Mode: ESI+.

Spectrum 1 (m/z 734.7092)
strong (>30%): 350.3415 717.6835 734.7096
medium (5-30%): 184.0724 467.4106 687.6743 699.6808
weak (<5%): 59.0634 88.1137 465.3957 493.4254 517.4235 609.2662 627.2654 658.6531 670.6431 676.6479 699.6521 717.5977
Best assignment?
Losses from the precursor: NH3 to 717.6835. Formula candidates: C46H92N3O3+ 0.70. If C46H92N3O3+: main product ions: 717.6835 C46H89N2O3+, 687.6743 C45H87N2O2+, 658.6531 C44H84NO2+, 350.3415 C23H44NO+. Retention time: 541 s.

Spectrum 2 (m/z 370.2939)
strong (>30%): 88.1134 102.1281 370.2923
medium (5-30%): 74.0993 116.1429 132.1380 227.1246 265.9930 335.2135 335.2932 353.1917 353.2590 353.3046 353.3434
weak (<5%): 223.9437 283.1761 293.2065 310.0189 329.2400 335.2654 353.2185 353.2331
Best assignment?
By mass alone: 132.1380 C7H18NO+, 116.1429 C7H18N+, 102.1281 C6H16N+. Retention time: 928 s.

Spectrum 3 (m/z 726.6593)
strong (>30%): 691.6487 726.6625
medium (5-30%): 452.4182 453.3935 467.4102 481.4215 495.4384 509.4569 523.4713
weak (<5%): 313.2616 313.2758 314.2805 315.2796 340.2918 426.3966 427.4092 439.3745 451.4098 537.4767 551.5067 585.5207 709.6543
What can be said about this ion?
Tentative composition C44H88NO6+. This scan alone may not settle the call. Retention time: 572 s.
Peak assignments: 426.3966 C26H52NO3+ | 453.3935 C28H53O4+ | 467.4102 C29H55O4+ | 495.4384 C31H59O4+ | 509.4569 C32H61O4+ | 523.4713 C33H63O4+ | 551.5067 C35H67O4+ (loss of C9H21NO2) | 726.6625 precursor

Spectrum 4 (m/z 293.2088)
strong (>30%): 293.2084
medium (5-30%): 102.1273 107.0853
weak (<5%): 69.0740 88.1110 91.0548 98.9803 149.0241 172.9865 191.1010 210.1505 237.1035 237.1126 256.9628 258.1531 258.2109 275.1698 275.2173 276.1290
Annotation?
By mass alone: 102.1273 C6H16N+, 91.0548 C7H7+. Retention time: 495 s.

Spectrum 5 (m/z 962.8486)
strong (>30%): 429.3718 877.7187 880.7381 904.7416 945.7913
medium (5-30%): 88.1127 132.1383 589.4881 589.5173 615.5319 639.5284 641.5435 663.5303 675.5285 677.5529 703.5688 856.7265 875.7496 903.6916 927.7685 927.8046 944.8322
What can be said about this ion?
By mass alone: 132.1383 C7H18NO+, 88.1127 C5H14N+. Retention time: 617 s.

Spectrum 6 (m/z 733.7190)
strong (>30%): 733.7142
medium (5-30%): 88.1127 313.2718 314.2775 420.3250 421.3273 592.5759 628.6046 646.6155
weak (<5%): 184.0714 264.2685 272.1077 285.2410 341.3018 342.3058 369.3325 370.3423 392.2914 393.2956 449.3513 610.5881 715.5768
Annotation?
By mass alone: 88.1127 C5H14N+. Formula candidates: C47H93N2O3+ 0.14. Retention time: 483 s.

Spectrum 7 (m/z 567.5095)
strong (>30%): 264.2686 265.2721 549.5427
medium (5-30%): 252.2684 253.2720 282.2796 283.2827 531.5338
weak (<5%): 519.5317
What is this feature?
Tentative composition C34H67N2O4+. Some main peaks are unassigned, so the spectrum may be mixed. Retention time: 443 s.

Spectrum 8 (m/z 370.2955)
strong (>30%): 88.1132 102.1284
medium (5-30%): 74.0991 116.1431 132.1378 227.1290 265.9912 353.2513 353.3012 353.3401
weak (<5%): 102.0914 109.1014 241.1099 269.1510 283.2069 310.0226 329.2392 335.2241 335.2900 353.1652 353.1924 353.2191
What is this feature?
By mass alone: 132.1378 C7H18NO+, 116.1431 C7H18N+, 102.1284 C6H16N+. Retention time: 734 s.

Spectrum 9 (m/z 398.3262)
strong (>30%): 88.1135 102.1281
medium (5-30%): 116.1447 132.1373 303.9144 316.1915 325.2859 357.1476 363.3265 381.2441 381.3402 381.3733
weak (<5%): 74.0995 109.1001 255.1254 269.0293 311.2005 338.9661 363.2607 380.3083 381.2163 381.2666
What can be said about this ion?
By mass alone: 132.1373 C7H18NO+, 102.1281 C6H16N+. Retention time: 863 s.

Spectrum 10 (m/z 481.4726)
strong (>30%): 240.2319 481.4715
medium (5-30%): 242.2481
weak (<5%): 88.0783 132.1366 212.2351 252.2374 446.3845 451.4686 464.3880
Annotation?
Formula candidates: C30H61N2O2+ 0.55. Top candidate: [M+H]+ of C30H60N2O2. If C30H61N2O2+: main product ions: 242.2481 C15H32NO+, 240.2319 C15H30NO+. Retention time: 495 s.

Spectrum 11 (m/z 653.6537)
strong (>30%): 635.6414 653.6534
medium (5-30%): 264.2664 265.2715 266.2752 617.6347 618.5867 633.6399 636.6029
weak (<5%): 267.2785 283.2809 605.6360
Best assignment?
Losses from the precursor: H2O to 635.6414. Formula candidates: C41H85N2O3+ 0.92. Top candidate: [M+H]+ of C41H84N2O3. If C41H85N2O3+: fragment formulas: 635.6414 C41H83N2O2+, 617.6347 C41H81N2O+. Retention time: 534 s.

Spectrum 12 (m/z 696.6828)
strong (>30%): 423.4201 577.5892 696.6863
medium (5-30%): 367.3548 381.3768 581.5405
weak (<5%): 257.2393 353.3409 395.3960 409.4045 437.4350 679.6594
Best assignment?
Tentative composition C44H90NO4+. Retention time: 620 s.
Peak assignments: 367.3548 C24H47O2+ | 423.4201 C28H55O2+ | 577.5892 C39H77O2+ (loss of C5H13NO2) | 679.6594 C44H87O4+ (loss of NH3) | 696.6863 precursor

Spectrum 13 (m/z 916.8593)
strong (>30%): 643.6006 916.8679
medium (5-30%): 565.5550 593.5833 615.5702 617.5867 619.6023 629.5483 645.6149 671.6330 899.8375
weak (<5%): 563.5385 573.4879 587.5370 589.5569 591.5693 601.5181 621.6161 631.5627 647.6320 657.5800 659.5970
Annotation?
Tentative composition C59H112NO5+. Retention time: 672 s.

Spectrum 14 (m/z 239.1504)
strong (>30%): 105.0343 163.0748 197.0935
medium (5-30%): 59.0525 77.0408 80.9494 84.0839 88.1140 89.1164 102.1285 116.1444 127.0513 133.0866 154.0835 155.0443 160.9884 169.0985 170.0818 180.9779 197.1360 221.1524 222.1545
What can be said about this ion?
By mass alone: 170.0818 C8H12NO3+, 133.0866 C6H13O3+, 116.1444 C7H18N+, 102.1285 C6H16N+. Retention time: 759 s.

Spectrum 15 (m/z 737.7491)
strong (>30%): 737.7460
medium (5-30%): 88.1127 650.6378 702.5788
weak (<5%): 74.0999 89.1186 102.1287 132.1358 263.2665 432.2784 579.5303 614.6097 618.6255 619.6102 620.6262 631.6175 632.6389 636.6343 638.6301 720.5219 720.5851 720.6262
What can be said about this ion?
By mass alone: 102.1287 C6H16N+, 88.1127 C5H14N+. Retention time: 516 s.

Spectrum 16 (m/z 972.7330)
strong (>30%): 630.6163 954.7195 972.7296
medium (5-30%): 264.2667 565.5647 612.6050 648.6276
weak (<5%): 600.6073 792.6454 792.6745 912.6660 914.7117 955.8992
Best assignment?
A weak lead: Hex2Cer 42:2;O2, C54H101NO13, [M+H]+. Retention time: 458 s.
Peak assignments: 264.2667 C18H34N+ | 630.6163 C42H80NO2+ | 648.6276 C42H82NO3+ | 792.6745 C48H90NO7+ (loss of C6H12O6) | 954.7195 C54H100NO12+ (loss of H2O) | 972.7296 precursor

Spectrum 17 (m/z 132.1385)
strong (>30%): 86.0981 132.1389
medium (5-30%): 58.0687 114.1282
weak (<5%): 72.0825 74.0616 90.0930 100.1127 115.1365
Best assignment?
Tentative composition C7H18NO+. The call may need more than this one scan. Some main peaks are unassigned, so the spectrum may be mixed. Retention time: 580 s.

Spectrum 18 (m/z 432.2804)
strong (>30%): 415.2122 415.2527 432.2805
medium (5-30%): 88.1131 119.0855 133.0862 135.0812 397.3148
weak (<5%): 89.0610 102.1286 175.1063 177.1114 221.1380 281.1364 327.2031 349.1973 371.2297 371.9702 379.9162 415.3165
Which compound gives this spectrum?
Tentatively Nonaethylene glycol, OCCOCCOCCOCCOCCOCCOCCOCCOCCO or a related isomer (C18H38O10, [M+NH4]+). The call may need more than this one scan. Retention time: 721 s.
Ranked candidates for C18H38O10 [M+NH4]+: Nonaethylene glycol, OCCOCCOCCOCCOCCOCCOCCOCCOCCO 48% | none of these 52%
Peak assignments: 119.0855 C9H11+ | 133.0862 C6H13O3+ | 135.0812 C9H11O+ | 177.1114 C8H17O4+ | 415.2527 C18H39O10+ (loss of NH3) | 432.2805 precursor

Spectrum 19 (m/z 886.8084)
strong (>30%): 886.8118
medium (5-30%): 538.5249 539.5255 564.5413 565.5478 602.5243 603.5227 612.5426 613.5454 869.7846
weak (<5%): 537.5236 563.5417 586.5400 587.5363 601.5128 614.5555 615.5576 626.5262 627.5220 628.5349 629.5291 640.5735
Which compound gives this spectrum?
Tentative composition C57H106NO5+. What was isolated is the M+2 isotope of that ion. Retention time: 639 s.

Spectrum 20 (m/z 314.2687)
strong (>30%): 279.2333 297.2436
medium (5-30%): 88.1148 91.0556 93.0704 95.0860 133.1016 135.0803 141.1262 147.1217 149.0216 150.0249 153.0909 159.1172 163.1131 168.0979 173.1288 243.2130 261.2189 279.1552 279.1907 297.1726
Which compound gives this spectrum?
Tentative composition C18H36NO3+. This ion alone may not settle the call. Retention time: 482 s.
Peak assignments: 93.0704 C7H9+ | 95.0860 C7H11+ | 133.1016 C10H13+ (loss of C8H23NO3) | 135.0803 C9H11O+ (loss of C9H25NO2) | 153.0909 C9H13O2+ (loss of C9H23NO) | 159.1172 C12H15+ (loss of C6H21NO3) | 279.2333 C18H31O2+ (loss of H2O + NH3) | 297.2436 C18H33O3+ (loss of NH3)

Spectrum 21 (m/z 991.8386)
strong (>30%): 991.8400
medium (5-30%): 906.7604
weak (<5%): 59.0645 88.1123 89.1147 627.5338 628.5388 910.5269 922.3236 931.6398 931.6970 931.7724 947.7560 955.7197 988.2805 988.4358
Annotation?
Tentative composition C63H111N2O6+. This ion alone may not settle the call. Retention time: 622 s.

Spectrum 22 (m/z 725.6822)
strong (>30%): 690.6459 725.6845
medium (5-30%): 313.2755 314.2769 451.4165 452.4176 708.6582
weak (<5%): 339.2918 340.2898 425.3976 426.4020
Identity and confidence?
Tentative composition C45H90NO5+. What was isolated is the M+1 isotope of that ion. Retention time: 572 s.

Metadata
Run type: pooled QC
Project: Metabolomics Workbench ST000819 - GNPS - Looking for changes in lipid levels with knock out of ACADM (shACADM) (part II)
